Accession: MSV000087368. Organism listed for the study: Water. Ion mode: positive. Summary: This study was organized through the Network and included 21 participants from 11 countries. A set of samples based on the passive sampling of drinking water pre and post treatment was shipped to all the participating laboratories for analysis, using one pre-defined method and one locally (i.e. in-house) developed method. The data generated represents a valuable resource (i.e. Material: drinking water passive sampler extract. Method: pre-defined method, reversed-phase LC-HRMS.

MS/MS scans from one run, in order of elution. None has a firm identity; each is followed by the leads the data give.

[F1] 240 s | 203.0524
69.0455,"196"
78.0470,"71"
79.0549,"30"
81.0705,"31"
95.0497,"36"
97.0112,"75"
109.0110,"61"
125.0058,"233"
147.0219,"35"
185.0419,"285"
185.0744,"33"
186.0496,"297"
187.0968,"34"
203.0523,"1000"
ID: Tentatively Diphenylsulfoxide, [O-][S+](c1ccccc1)c1ccccc1 (C12H10OS, [M+H]+). Likely class: Benzene and substituted derivatives.
Ranked candidates for C12H10OS [M+H]+: Diphenylsulfoxide, [O-][S+](c1ccccc1)c1ccccc1, p=0.58; other, p=0.42
Annotated peaks: 78.0470 C6H6+•; 79.0549 C6H7+; 95.0497 C6H7O+; 97.0112 C5H5S+; 109.0110 C6H5S+ loss of C6H6O; 125.0058 C6H5OS+ loss of C6H6; 185.0419 C12H9S+ loss of H2O; 186.0496 C12H10S+•; 203.0523 C12H11OS+ (precursor)

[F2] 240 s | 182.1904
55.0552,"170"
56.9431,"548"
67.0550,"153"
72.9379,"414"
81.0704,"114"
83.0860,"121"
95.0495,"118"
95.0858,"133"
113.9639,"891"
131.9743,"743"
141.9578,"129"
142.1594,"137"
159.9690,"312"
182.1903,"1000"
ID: The ion is C12H24N+. A better scan would help confirm this. Much of the strong signal is not assigned to this ion.

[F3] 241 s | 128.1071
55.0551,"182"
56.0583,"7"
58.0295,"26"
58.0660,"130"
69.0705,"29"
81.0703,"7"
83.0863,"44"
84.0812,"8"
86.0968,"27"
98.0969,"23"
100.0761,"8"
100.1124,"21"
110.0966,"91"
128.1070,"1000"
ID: C7H14NO+; most likely C7H13NO as [M+H]+. No structure assigned.
Ranked candidates for C7H13NO [M+H]+: azepane-1-carbaldehyde, O=CN1CCCCCC1, p=0.07; azocan-2-one, O=C1CCCCCCN1, p=0.03; other, p=0.90
Annotated peaks: 55.0551 C4H7+ loss of C3H7NO; 58.0295 C2H4NO+ loss of C5H10; 58.0660 C3H8N+ loss of C4H6O; 69.0705 C5H9+ loss of C2H5NO; 83.0863 C6H11+ loss of CH3NO; 84.0812 C5H10N+ loss of C2H4O; 86.0968 C5H12N+ loss of C2H2O; 98.0969 C6H12N+ loss of CH2O; 100.0761 C5H10NO+ loss of C2H4; 100.1124 C6H14N+ loss of CO; 110.0966 C7H12N+ loss of H2O; 128.1070 C7H14NO+ (precursor)

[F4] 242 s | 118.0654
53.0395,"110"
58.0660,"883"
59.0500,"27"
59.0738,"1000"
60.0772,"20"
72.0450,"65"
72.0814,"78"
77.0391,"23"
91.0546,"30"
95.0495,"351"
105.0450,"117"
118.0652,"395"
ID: The ion is C8H8N+.

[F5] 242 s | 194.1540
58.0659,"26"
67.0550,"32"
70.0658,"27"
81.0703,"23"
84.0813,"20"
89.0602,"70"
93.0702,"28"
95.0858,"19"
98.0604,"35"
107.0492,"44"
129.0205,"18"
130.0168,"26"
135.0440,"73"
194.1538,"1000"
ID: Tentative composition C12H20NO+. The call may need more than this one scan.
Ranked candidates for C12H19NO [M+H]+: 1-azatricyclo[7.3.1.05,13]tridecan-2-one, O=C1CCC2CCCC3CCCN1C32, p=0.12; other, p=0.88
Annotated peaks: 58.0659 C3H8N+; 67.0550 C5H7+; 70.0658 C4H8N+; 81.0703 C6H9+; 84.0813 C5H10N+; 93.0702 C7H9+; 95.0858 C7H11+ loss of C5H9NO; 98.0604 C5H8NO+ loss of C7H12; 107.0492 C7H7O+ loss of C5H13N; 194.1538 C12H20NO+ (precursor)

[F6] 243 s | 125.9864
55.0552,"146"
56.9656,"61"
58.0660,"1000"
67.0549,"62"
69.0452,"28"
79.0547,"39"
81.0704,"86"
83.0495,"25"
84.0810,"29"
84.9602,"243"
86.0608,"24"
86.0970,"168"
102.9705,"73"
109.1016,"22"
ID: Formula: undetermined. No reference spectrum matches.

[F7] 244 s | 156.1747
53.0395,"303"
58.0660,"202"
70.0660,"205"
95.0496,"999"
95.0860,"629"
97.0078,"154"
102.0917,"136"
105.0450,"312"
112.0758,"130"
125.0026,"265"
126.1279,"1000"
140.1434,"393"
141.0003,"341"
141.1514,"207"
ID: Tentative composition C10H22N+. Much of the strong signal is not assigned to this ion.

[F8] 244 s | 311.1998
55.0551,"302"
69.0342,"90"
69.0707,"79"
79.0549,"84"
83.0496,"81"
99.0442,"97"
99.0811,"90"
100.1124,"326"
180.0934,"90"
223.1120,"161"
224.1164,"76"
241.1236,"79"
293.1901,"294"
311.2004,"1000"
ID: Mass differences fit H2O to 293.1901. Fragments with one fitting formula: 100.1124 C6H14N+, 99.0442 C5H7O2+, 83.0496 C5H7O+. Formula: undetermined. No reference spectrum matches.
